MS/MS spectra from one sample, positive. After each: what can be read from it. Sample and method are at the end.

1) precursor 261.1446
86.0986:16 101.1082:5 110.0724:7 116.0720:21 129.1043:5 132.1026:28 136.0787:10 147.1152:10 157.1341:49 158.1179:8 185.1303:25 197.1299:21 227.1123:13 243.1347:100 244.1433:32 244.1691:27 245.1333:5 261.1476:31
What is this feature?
[M+H]+ of C11H20N2O5; a weak lead is gamma-Glutamylleucine, CC(C)CC(NC(=O)CCC(N)C(=O)O)C(=O)O or something close to it. Confidence 0.58. It comes off at 48 s.
Peak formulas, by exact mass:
- 243.1347 C11H19N2O4+ (loss of H2O)
- 197.1299 C10H17N2O2+ (loss of CH2O2 + H2O)
- 185.1303 C9H17N2O2+ (loss of C2H4O3)
- 158.1179 C8H16NO2+ (loss of C3H5NO3)
- 157.1341 C8H17N2O+ (loss of C3H4O4)
- 132.1026 C6H14NO2+ (loss of C5H7NO3)
- 116.0720 C5H10NO2+ (loss of C6H11NO3)
- 101.1082 C5H13N2+ (loss of C6H8O5)
Ranked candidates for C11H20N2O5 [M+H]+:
- gamma-Glutamylleucine, CC(C)CC(NC(=O)CCC(N)C(=O)O)C(=O)O: 43%
- other: 57%

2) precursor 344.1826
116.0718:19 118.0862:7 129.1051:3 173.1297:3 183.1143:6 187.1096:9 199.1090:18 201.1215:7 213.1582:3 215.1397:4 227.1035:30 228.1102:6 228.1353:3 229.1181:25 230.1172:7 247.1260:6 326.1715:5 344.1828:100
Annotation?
[M+H]+ of C15H25N3O6; a weak lead is Pro-Glu-Val, CC(C)C(NC(=O)C(CCC(=O)O)NC(=O)C1CCCN1)C(=O)O or something close to it. Likely class: Carboxylic acids and derivatives. Confidence 0.59. It comes off at 50 s.
Peak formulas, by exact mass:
- 344.1828 C15H26N3O6+ (precursor)
- 326.1715 C15H24N3O5+ (loss of H2O)
- 247.1260 C10H19N2O5+ (loss of C5H7NO)
- 230.1172 C14H16NO2+ (loss of CH10N2O4)
- 229.1181 C10H17N2O4+ (loss of C5H9NO2)
- 228.1353 C10H18N3O3+ (loss of C5H8O3)
- 227.1035 C10H15N2O4+ (loss of C5H11NO2)
- 215.1397 C10H19N2O3+ (loss of C5H7NO3)
- 213.1582 C11H21N2O2+ (loss of C4H5NO4)
- 201.1215 C9H17N2O3+ (loss of C6H9NO3)
- 199.1090 C9H15N2O3+ (loss of C6H11NO3)
- 183.1143 C9H15N2O2+ (loss of C6H11NO4)
- 173.1297 C8H17N2O2+ (loss of C7H9NO4)
- 118.0862 C5H12NO2+
- 116.0718 C5H10NO2+
Ranked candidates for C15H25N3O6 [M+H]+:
- Pro-Glu-Val, CC(C)C(NC(=O)C(CCC(=O)O)NC(=O)C1CCCN1)C(=O)O: 59%
- other: 41%

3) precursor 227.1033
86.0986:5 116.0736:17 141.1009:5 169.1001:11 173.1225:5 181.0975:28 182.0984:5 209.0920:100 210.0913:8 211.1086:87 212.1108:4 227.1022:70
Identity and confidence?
Ion formula probably C10H15N2O4+. Confidence 0.66. It comes off at 52 s.
Peak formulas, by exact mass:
- 227.1022 C10H15N2O4+ (precursor)
- 209.0920 C10H13N2O3+ (loss of H2O)
- 181.0975 C9H13N2O2+ (loss of CH2O2)
- 141.1009 C7H13N2O+ (loss of C3H2O3)
Ranked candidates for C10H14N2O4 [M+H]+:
- Cyclo(Pro-Glu), O=C(O)CCC1NC(=O)C2CCCN2C1=O: 35%
- other: 65%

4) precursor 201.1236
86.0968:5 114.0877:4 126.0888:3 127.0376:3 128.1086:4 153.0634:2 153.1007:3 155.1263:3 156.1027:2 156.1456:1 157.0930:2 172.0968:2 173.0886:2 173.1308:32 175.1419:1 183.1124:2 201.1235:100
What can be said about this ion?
Ion formula C9H17N2O3+; adduct and structure open. A better scan would help confirm this. It comes off at 53 s.

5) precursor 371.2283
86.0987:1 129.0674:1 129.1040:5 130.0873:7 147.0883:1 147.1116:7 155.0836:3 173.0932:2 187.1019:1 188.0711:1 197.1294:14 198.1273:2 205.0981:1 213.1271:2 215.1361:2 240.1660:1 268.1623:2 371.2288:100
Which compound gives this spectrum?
Likely formula C17H30N4O5 ([M+H]+, ion C17H31N4O5+). A better scan would help confirm this. Confidence 0.79. It comes off at 55 s.
Peak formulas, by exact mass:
- 371.2288 C17H31N4O5+ (precursor)
- 268.1623 C13H22N3O3+ (loss of C4H9NO2)
- 213.1271 C15H17O+ (loss of C2H14N4O4)
- 198.1273 C14H16N+ (loss of C3H15N3O5)
- 197.1294 C10H17N2O2+ (loss of C7H14N2O3)
- 188.0711 C11H10NO2+ (loss of C6H21N3O3)
- 173.0932 C7H13N2O3+ (loss of C10H18N2O2)
- 155.0836 C12H11+
- 147.1116 C6H15N2O2+
- 147.0883 C4H11N4O2+
- 130.0873 C6H12NO2+
- 129.0674 C5H9N2O2+
Ranked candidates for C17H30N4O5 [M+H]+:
- Pyroglutamylisoleucyllysine, CCC(C)C(NC(=O)C1CCC(=O)N1)C(=O)NC(CCCCN)C(=O)O: 10%
- PyroGlu-Leu-Lys, CC(C)CC(NC(=O)C1CCC(=O)N1)C(=O)NC(CCCCN)C(=O)O: 9%
- other: 81%

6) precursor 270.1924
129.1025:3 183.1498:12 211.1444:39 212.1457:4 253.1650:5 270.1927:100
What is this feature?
[M+H]+ of C12H23N5O2; a weak lead is cyclo(L-Leu-Arg), CC(C)CC1NC(=O)C(CCCNC(=N)N)NC1=O or something close to it. Confidence 0.50. It comes off at 56 s.
Peak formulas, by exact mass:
- 270.1927 C12H24N5O2+ (precursor)
- 253.1650 C12H21N4O2+ (loss of NH3)
- 211.1444 C11H19N2O2+ (loss of CH5N3)
- 183.1498 C10H19N2O+ (loss of C2H5N3O)
- 129.1025 C6H13N2O+ (loss of C6H11N3O)
Ranked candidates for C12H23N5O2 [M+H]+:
- cyclo(L-Leu-Arg), CC(C)CC1NC(=O)C(CCCNC(=N)N)NC1=O: 36%
- CCC(C)C1NC(=O)C(CCCNC(=N)N)NC1=O (in silico): 8%
- other: 56%

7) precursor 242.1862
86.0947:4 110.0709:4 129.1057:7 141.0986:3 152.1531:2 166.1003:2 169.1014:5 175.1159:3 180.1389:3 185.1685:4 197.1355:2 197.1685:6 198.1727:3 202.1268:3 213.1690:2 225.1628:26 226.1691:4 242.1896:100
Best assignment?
By mass alone: 86.0947 C5H12N+. Possible markers: 86.0947 (leucine or isoleucine immonium). It comes off at 59 s.

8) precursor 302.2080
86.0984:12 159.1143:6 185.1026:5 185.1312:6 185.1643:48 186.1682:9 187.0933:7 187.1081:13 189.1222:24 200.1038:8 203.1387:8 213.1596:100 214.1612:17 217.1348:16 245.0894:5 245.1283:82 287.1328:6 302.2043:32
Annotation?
Ion formula probably C14H28N3O4+. Confidence 0.68. It comes off at 63 s.
Peak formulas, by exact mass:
- 302.2043 C14H28N3O4+ (precursor)
- 217.1348 C13H17N2O+ (loss of CH11NO3)
- 213.1596 C11H21N2O2+ (loss of C3H7NO2)
- 203.1387 C9H19N2O3+ (loss of C5H9NO)
- 200.1038 C8H14N3O3+ (loss of C6H14O)
- 189.1222 C8H17N2O3+ (loss of C6H11NO)
- 187.1081 C8H15N2O3+ (loss of C6H13NO)
- 185.1643 C10H21N2O+ (loss of C4H7NO3)
- 159.1143 C7H15N2O2+ (loss of C7H13NO2)

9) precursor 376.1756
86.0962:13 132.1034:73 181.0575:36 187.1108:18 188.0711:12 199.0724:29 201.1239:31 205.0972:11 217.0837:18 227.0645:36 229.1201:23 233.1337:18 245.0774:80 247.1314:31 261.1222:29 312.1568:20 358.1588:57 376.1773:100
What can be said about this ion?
Neutral losses: C5H7NO3 to 247.1314. By mass alone: 132.1034 C6H14NO2+, 86.0962 C5H12N+. Possible markers: 86.0962 (leucine or isoleucine immonium). It comes off at 64 s.

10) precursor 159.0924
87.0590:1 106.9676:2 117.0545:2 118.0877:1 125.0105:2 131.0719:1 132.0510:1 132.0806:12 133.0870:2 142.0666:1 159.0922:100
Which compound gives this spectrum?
Ion formula probably C10H11N2+. Confidence 0.68. It comes off at 65 s.
Peak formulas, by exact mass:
- 159.0922 C10H11N2+ (precursor)
- 142.0666 C10H8N+ (loss of NH3)
- 132.0806 C9H10N+ (loss of HCN)

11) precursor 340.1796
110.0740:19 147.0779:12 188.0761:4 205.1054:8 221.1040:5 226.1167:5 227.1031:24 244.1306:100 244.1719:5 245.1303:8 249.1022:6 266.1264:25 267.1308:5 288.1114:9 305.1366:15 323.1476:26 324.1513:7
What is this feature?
[M+H]+ of C18H21N5O2; a weak lead is Alogliptin, Cn1c(=O)cc(N2CCCC(N)C2)n(Cc2ccccc2C#N)c1=O or something close to it. A better scan would help confirm this. Confidence 0.56. It comes off at 67 s.
Peak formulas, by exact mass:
- 323.1476 C18H19N4O2+ (loss of NH3)
- 305.1366 C18H17N4O+ (loss of H2O + NH3)
- 266.1264 C16H16N3O+ (loss of C2H6N2O)
- 249.1022 C16H13N2O+ (loss of C2H9N3O)
- 245.1303 C14H17N2O2+ (loss of C4H5N3)
- 244.1719 C16H22NO+ (loss of C2N4O)
- 244.1306 C15H18NO2+ (loss of C3H4N4)
- 221.1040 C10H13N4O2+ (loss of C8H9N)
Ranked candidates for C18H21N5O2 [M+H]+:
- Alogliptin, Cn1c(=O)cc(N2CCCC(N)C2)n(Cc2ccccc2C#N)c1=O: 31%
- other: 69%

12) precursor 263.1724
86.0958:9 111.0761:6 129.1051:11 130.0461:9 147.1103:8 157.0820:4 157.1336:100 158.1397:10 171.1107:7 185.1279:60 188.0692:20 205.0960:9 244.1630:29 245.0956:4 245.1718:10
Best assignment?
Tentative formulas, best first: C15H23N2O2+ (46% of fragment height). Neutral losses: C6H6 to 185.1279. By mass alone: 86.0958 C5H12N+. It comes off at 68 s.

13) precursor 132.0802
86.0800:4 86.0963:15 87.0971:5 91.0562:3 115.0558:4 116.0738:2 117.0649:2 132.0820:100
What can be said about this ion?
Ion formula C9H10N+; adduct and structure open. A better scan would help confirm this. It comes off at 68 s.

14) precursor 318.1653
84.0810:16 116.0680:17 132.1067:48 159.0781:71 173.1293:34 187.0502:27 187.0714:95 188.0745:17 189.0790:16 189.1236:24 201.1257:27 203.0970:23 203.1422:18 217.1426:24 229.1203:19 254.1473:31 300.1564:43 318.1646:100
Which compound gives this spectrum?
Ion formula probably C13H24N3O6+. A better scan would help confirm this. Confidence 0.71. It comes off at 69 s.
Peak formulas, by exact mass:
- 318.1646 C13H24N3O6+ (precursor)
- 300.1564 C13H22N3O5+ (loss of H2O)
- 217.1426 C11H21O4+ (loss of C2H3N3O2)
- 189.1236 C8H17N2O3+ (loss of C5H7NO3)
- 187.0714 C7H11N2O4+ (loss of C6H13NO2)
- 187.0502 C10H7N2O2+ (loss of C3H17NO4)
- 173.1293 C8H17N2O2+ (loss of C5H7NO4)
- 84.0810 C5H10N+
Ranked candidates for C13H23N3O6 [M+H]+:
- Glu-Gly-Ile, CCC(C)C(NC(=O)CNC(=O)C(N)CCC(=O)O)C(=O)O: 11%
- Glu-Gly-Leu, CC(C)CC(NC(=O)CNC(=O)C(N)CCC(=O)O)C(=O)O: 3%
- other: 86%

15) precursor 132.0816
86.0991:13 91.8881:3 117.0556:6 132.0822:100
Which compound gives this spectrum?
Ion formula C9H10N+; adduct and structure open. A better scan would help confirm this. It comes off at 70 s.

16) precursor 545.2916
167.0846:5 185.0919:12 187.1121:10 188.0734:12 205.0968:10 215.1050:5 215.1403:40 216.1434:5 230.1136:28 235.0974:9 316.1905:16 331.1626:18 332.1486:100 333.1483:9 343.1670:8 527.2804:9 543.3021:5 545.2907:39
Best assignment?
Likely formula C23H40N6O9 ([M+H]+, ion C23H41N6O9+). Confidence 0.84. It comes off at 70 s.
Peak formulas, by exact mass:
- 545.2907 C23H41N6O9+ (precursor)
- 527.2804 C23H39N6O8+ (loss of H2O)
- 343.1670 C12H27N2O9+
- 332.1486 C13H22N3O7+
- 331.1626 C13H23N4O6+
- 316.1905 C19H26NO3+
- 230.1136 C9H16N3O4+
- 205.0968 C11H13N2O2+
- 187.1121 C13H15O+
- 185.0919 C8H13N2O3+
- 167.0846 C13H11+

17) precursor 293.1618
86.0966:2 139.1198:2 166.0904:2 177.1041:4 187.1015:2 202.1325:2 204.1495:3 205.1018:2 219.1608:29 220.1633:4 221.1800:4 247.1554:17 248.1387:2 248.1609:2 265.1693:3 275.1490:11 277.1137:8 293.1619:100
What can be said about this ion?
Ion formula probably C14H21N4O3+. Confidence 0.78. It comes off at 71 s.
Peak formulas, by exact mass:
- 293.1619 C14H21N4O3+ (precursor)
- 275.1490 C14H19N4O2+ (loss of H2O)
- 248.1387 C13H18N3O2+ (loss of CH3NO)
- 247.1554 C13H19N4O+ (loss of CH2O2)
- 219.1608 C12H19N4+ (loss of C2H2O3)
- 204.1495 C12H18N3+ (loss of C2H3NO3)
- 202.1325 C12H16N3+ (loss of C2H5NO3)
- 177.1041 C10H13N2O+ (loss of C4H8N2O2)
- 86.0966 C5H12N+

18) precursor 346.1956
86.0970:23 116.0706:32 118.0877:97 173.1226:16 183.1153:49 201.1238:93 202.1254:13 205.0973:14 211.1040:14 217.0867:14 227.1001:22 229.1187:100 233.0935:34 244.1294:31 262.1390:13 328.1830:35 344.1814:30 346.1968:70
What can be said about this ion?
[M+H]+ of C15H27N3O6; a weak lead is Glu-Val-Val, CC(C)C(NC(=O)C(NC(=O)C(N)CCC(=O)O)C(C)C)C(=O)O or something close to it. Confidence 0.51. It comes off at 71 s.
Peak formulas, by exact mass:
- 346.1968 C15H28N3O6+ (precursor)
- 328.1830 C15H26N3O5+ (loss of H2O)
- 262.1390 C10H20N3O5+ (loss of C5H8O)
- 244.1294 C10H18N3O4+ (loss of C5H10O2)
- 233.0935 C12H13N2O3+ (loss of C3H15NO3)
- 229.1187 C10H17N2O4+ (loss of C5H11NO2)
- 227.1001 C10H15N2O4+ (loss of C5H13NO2)
- 217.0867 C13H13O3+ (loss of C2H15N3O3)
- 201.1238 C9H17N2O3+ (loss of C6H11NO3)
- 183.1153 C14H15+ (loss of CH13N3O6)
- 118.0877 C5H12NO2+
- 116.0706 C5H10NO2+
- 86.0970 C5H12N+
Ranked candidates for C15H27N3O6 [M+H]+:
- Glu-Val-Val, CC(C)C(NC(=O)C(NC(=O)C(N)CCC(=O)O)C(C)C)C(=O)O: 36%
- other: 64%

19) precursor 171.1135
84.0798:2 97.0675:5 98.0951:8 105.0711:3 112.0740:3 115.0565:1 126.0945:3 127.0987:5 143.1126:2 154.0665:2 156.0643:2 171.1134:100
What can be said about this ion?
Ion formula probably C8H15N2O2+. May be an in-source fragment. Confidence 0.65. It comes off at 73 s.
Peak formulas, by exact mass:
- 171.1134 C8H15N2O2+ (precursor)
- 112.0740 C6H10NO+ (loss of C2H5NO)
- 98.0951 C6H12N+ (loss of C2H3NO2)
- 84.0798 C5H10N+ (loss of C3H5NO2)

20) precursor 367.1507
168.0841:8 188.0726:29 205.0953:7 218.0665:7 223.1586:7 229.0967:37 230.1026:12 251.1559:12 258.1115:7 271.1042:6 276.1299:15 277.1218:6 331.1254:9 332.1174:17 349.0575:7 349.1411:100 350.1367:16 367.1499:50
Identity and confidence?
Likely formula C17H22N2O7 ([M+H]+, ion C17H23N2O7+). A better scan would help confirm this. Confidence 0.92. It comes off at 75 s.
Peak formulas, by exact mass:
- 367.1499 C17H23N2O7+ (precursor)
- 349.1411 C17H21N2O6+ (loss of H2O)
- 331.1254 C17H19N2O5+ (loss of 2 H2O)
- 258.1115 C15H16NO3+ (loss of C2H7NO4)
- 229.0967 C13H13N2O2+ (loss of C4H10O5)
- 218.0665 C8H12NO6+ (loss of C9H11NO)
- 205.0953 C11H13N2O2+ (loss of C6H10O5)
- 188.0726 C11H10NO2+ (loss of C6H13NO5)

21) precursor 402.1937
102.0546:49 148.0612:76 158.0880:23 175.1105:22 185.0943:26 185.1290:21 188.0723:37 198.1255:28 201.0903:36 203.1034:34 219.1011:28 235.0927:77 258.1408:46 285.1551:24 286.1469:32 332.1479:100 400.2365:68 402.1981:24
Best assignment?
By mass alone: 102.0546 C4H8NO2+. It comes off at 75 s.

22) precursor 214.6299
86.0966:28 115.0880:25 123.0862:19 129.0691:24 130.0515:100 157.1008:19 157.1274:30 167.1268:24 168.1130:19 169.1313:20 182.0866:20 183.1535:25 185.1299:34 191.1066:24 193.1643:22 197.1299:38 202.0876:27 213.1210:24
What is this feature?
Unassigned. It comes off at 75 s.

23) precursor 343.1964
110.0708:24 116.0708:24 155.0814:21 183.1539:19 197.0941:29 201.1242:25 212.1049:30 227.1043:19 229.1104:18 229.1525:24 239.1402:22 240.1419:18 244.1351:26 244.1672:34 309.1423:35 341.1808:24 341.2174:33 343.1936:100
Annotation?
Ion formula probably C15H27N4O5+. A better scan would help confirm this. Confidence 0.69. It comes off at 76 s.
Peak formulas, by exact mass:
- 343.1936 C15H27N4O5+ (precursor)
- 244.1672 C11H22N3O3+ (loss of C4H5NO2)
- 239.1402 C12H19N2O3+ (loss of C3H8N2O2)
- 229.1525 C11H21N2O3+ (loss of C4H6N2O2)
- 229.1104 C12H13N4O+ (loss of C3H14O4)
- 201.1242 C9H17N2O3+ (loss of C6H10N2O2)
- 155.0814 C7H11N2O2+ (loss of C8H16N2O3)
- 116.0708 C5H10NO2+
- 110.0708 C5H8N3+

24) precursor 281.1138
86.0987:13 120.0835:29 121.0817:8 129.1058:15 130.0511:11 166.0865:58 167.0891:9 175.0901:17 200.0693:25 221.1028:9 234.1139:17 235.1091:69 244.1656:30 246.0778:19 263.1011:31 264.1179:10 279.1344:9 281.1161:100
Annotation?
[M+H]+ of C13H16N2O5; a weak lead is Asp-Phe, NC(CC(=O)O)C(=O)NC(Cc1ccccc1)C(=O)O or something close to it. Likely class: Carboxylic acids and derivatives. Confidence 0.58. It comes off at 76 s.
Peak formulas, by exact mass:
- 281.1161 C13H17N2O5+ (precursor)
- 263.1011 C13H15N2O4+ (loss of H2O)
- 246.0778 C13H12NO4+ (loss of H2O + NH3)
- 235.1091 C12H15N2O3+ (loss of CH2O2)
- 200.0693 C12H10NO2+ (loss of CH7NO3)
- 166.0865 C9H12NO2+ (loss of C4H5NO3)
- 130.0511 C5H8NO3+ (loss of C8H9NO2)
Ranked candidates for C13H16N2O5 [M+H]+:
- Asp-Phe, NC(CC(=O)O)C(=O)NC(Cc1ccccc1)C(=O)O: 58%
- beta-aspartyl-phenylalanine, NC(CC(=O)NC(Cc1ccccc1)C(=O)O)C(=O)O: 6%
- other: 36%

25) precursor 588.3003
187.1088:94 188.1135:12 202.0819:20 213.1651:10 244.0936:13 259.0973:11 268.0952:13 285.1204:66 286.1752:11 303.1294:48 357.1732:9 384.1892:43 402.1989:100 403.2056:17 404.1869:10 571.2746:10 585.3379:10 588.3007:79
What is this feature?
Ion formula probably C24H42N7O10+. Confidence 0.78. It comes off at 79 s.
Peak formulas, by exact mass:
- 588.3007 C24H42N7O10+ (precursor)
- 571.2746 C24H39N6O10+ (loss of NH3)
- 213.1651 C16H21+
- 187.1088 C8H15N2O3+

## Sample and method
Organism: Staphylococcus caprae
MS platform: maXis
Study design: Staphylococcus strains isolated from healthy human skin were cultured and their extracts analysed by LC-MS/MS. The data were used to find non-ribosomal peptides (e.g. lugdunin) by matching spectra to genomes. Some extracts were cleaned with a phospholipid removal kit and others were not.
Preparation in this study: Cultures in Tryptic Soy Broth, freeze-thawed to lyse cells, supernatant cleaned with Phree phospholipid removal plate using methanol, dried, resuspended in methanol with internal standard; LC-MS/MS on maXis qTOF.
Medium: Tryptic Soy Broth
Material: bacterial culture supernatant extract
Extract: methanol
Setting: healthy human skin isolate
Project: Staphylococcus healthy skin isolates
